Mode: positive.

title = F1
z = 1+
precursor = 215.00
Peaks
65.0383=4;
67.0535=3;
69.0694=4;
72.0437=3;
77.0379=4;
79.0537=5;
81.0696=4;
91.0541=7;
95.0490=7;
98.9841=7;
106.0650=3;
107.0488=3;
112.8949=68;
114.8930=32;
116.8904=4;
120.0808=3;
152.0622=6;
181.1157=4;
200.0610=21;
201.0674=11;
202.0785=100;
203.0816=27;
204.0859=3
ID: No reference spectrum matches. No confident formula. By mass alone: 95.0490 C6H7O+, 91.0541 C7H7+. Retention time: 728 s.

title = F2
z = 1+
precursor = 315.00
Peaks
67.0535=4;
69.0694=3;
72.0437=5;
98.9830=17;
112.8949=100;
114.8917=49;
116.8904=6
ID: Likely inorganic or metal-containing ion. Retention time: 728 s.

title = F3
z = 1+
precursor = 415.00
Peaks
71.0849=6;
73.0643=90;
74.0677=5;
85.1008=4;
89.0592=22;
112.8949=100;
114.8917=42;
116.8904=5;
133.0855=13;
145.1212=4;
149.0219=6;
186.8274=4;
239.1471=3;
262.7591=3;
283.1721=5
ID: Likely inorganic or metal-containing ion. This scan alone may not settle the call. Retention time: 728 s.

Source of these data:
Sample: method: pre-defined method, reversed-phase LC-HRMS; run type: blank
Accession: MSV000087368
